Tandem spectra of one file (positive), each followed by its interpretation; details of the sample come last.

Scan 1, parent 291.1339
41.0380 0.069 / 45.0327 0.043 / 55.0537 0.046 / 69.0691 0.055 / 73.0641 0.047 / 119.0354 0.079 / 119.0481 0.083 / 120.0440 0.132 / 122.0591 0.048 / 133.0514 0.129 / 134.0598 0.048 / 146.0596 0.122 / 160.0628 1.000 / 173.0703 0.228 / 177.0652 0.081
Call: Ion formula probably C15H19N2O4+. Estimated probability 0.69. tR 4.4 min.
Assigned peaks: 177.0652 C9H9N2O2+ | 173.0703 C10H9N2O+ | 160.0628 C9H8N2O+• | 146.0596 C9H8NO+ | 134.0598 C8H8NO+ | 133.0514 C8H7NO+• | 122.0591 C7H8NO+ | 120.0440 C7H6NO+ | 119.0481 C8H7O+ | 73.0641 C4H9O+ | 69.0691 C5H9+ | 55.0537 C4H7+ | 45.0327 C2H5O+ | 41.0380 C3H5+

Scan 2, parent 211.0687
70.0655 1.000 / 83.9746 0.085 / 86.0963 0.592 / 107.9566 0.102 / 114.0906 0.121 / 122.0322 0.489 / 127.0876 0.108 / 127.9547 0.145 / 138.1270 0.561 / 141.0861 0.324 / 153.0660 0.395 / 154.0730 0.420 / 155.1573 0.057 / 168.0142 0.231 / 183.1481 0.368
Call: Low-mass fragments fit 86.0963 C5H12N+, 70.0655 C4H8N+. Commonly read as 86.0963 (leucine or isoleucine immonium), 70.0655 (proline immonium), though other structures fit. tR 4.4 min.

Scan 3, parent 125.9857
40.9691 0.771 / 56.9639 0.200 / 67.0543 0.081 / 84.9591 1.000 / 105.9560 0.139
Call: Reads as inorganic or metal-containing ion. Estimated probability 0.80. tR 4.4 min.

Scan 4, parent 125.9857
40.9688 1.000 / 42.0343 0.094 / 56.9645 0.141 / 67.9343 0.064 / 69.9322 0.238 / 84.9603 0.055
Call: Reads as inorganic or metal-containing ion. Estimated probability 0.80. tR 4.4 min.

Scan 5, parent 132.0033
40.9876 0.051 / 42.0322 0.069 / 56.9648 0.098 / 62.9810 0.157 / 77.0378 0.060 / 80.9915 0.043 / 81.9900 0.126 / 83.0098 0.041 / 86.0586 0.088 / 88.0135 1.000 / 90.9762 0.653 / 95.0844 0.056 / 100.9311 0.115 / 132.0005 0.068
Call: Reads as inorganic or metal-containing ion. This scan alone may not settle the call. Estimated probability 0.78. tR 4.4 min.

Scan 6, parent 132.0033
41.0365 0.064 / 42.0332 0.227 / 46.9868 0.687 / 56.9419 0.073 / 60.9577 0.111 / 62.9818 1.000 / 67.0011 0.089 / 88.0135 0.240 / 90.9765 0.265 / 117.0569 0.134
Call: Reads as inorganic or metal-containing ion. Estimated probability 0.80. tR 4.5 min.

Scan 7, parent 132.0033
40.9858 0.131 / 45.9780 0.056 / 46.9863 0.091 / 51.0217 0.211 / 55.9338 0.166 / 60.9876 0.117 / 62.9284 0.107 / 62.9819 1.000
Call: Reads as inorganic or metal-containing ion. Estimated probability 0.80. tR 4.5 min.

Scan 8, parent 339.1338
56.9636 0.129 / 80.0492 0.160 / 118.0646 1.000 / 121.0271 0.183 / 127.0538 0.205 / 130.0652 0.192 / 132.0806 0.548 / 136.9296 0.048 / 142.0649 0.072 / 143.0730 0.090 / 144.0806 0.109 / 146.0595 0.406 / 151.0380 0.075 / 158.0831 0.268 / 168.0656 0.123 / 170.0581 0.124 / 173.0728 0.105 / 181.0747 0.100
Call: C19H19N2O4+; most likely C19H18N2O4 as [M+H]+. No structure assigned. Estimated probability 0.79. tR 4.5 min.
Assigned peaks: 181.0747 C12H9N2+ | 168.0656 C8H10NO3+ | 158.0831 C10H10N2+• | 151.0380 C8H7O3+ | 146.0595 C9H8NO+ | 144.0806 C10H10N+ | 142.0649 C10H8N+ | 132.0806 C9H10N+ | 130.0652 C9H8N+ | 127.0538 C10H7+ | 118.0646 C8H8N+ | 80.0492 C5H6N+

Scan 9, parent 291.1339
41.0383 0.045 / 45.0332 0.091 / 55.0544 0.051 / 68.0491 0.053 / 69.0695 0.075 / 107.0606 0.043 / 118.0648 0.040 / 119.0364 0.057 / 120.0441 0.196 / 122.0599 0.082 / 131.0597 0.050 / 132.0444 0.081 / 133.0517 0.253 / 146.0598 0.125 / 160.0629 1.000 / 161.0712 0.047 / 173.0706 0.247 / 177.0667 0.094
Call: Ion formula probably C15H19N2O4+. Estimated probability 0.69. tR 4.5 min.
Assigned peaks: 173.0706 C10H9N2O+ | 161.0712 C9H9N2O+ | 160.0629 C9H8N2O+• | 146.0598 C9H8NO+ | 133.0517 C8H7NO+• | 132.0444 C8H6NO+ | 131.0597 C8H7N2+ | 122.0599 C7H8NO+ | 120.0441 C7H6NO+ | 118.0648 C8H8N+ | 107.0606 C6H7N2+ | 69.0695 C5H9+ | 68.0491 C4H6N+ | 55.0544 C4H7+ | 45.0332 C2H5O+ | 41.0383 C3H5+

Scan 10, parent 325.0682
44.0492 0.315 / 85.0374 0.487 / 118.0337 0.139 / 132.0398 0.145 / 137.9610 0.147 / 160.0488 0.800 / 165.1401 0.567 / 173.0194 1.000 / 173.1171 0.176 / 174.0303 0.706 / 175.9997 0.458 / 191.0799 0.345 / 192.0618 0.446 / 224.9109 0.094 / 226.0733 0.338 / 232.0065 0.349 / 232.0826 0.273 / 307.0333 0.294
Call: Low-mass fragments fit 173.1171 C9H17O3+, 44.0492 C2H6N+. tR 4.5 min.

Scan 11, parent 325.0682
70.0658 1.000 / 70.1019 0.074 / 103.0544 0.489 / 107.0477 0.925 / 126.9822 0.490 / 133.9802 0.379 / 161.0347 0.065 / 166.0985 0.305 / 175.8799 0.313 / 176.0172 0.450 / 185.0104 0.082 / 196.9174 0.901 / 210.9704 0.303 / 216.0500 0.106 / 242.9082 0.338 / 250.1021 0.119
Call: Low-mass fragments fit 103.0544 C8H7+, 70.0658 C4H8N+. Commonly read as 70.0658 (proline immonium), though other structures fit. tR 4.5 min.

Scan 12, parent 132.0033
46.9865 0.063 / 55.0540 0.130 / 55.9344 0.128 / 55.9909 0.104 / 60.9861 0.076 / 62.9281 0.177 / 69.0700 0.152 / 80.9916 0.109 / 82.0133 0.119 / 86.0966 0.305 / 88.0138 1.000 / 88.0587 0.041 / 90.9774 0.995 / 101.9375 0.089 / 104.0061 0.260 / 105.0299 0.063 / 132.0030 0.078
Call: Reads as inorganic or metal-containing ion. This scan alone may not settle the call. Estimated probability 0.78. tR 4.5 min.

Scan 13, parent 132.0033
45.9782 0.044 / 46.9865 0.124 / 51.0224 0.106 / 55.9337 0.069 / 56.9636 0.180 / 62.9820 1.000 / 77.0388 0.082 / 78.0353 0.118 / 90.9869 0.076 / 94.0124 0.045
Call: Reads as inorganic or metal-containing ion. Estimated probability 0.80. tR 4.5 min.

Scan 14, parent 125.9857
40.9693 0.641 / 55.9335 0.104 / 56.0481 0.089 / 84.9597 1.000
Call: Reads as inorganic or metal-containing ion. Estimated probability 0.80. tR 4.5 min.

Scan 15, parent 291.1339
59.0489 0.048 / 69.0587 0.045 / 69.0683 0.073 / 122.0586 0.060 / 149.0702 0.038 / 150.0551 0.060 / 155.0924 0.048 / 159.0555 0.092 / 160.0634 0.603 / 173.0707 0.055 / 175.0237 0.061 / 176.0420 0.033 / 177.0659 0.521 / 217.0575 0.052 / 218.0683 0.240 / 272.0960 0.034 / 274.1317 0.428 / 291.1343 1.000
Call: C15H19N2O4+; most likely C15H18N2O4 as [M+H]+. No structure assigned. Estimated probability 0.81. tR 4.5 min.
Assigned peaks: 291.1343 C15H19N2O4+ precursor | 274.1317 C15H18N2O3+• | 218.0683 C11H10N2O3+• | 177.0659 C9H9N2O2+ | 173.0707 C10H9N2O+ | 160.0634 C9H8N2O+• | 159.0555 C9H7N2O+ | 150.0551 C8H8NO2+ | 149.0702 C8H9N2O+ | 59.0489 C3H7O+

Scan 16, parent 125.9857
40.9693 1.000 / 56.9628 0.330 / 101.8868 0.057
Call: Reads as inorganic or metal-containing ion. Estimated probability 0.80. tR 4.6 min.

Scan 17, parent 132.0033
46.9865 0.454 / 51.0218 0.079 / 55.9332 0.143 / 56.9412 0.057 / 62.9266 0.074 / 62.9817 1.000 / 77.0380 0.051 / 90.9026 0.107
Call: Reads as inorganic or metal-containing ion. Estimated probability 0.80. tR 4.6 min.

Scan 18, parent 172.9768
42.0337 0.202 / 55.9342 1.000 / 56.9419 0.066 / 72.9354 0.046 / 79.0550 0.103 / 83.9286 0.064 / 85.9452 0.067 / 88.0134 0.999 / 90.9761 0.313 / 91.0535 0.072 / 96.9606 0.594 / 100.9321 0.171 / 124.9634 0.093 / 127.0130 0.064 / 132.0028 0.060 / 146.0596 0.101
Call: Reads as inorganic or metal-containing ion. Estimated probability 0.80. tR 4.6 min.

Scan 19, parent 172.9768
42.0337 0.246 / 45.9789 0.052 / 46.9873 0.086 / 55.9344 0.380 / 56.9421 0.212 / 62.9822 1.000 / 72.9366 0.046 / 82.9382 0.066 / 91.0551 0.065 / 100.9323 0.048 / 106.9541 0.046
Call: Reads as inorganic or metal-containing ion. Estimated probability 0.80. tR 4.6 min.

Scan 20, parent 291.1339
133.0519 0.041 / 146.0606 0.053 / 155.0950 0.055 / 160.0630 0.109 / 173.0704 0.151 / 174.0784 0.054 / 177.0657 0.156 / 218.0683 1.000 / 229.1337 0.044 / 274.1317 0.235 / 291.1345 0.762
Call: C15H19N2O4+; most likely C15H18N2O4 as [M+H]+. No structure assigned. Estimated probability 0.84. tR 4.6 min.
Assigned peaks: 291.1345 C15H19N2O4+ precursor | 274.1317 C15H18N2O3+• | 229.1337 C14H17N2O+ | 218.0683 C11H10N2O3+• | 177.0657 C9H9N2O2+ | 173.0704 C10H9N2O+ | 160.0630 C9H8N2O+• | 146.0606 C9H8NO+

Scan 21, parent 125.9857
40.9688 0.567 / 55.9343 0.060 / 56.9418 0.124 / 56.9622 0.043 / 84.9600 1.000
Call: Reads as inorganic or metal-containing ion. Estimated probability 0.80. tR 4.6 min.

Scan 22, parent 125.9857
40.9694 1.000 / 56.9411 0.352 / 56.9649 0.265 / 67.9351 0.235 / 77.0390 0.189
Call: Reads as inorganic or metal-containing ion. Estimated probability 0.80. tR 4.6 min.

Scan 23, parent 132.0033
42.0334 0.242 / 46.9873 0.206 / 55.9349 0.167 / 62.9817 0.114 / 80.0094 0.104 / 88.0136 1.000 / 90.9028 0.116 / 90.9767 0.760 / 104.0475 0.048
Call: Reads as inorganic or metal-containing ion. This scan alone may not settle the call. Estimated probability 0.78. tR 4.6 min.

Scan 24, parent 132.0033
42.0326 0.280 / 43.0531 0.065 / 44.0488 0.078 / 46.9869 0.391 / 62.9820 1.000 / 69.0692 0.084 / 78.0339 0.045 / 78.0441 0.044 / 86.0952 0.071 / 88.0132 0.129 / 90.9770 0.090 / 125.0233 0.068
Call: Reads as inorganic or metal-containing ion. Estimated probability 0.80. tR 4.6 min.

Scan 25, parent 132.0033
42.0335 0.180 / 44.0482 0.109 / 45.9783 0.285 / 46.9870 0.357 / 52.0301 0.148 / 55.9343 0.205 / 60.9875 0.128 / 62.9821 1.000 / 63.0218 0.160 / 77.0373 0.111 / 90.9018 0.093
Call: Reads as inorganic or metal-containing ion. Estimated probability 0.80. tR 4.6 min.

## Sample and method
Organism: Aspergillus section Flavi
Acquired on: Agilent Quadrupole Time-of-Flight LC/MS
This injection: medium: Czapek yeast agar (CYA); time: 7 days; material: agar culture plugs; extract: isopropanol:ethyl acetate (1:3) with 1% formic acid
Data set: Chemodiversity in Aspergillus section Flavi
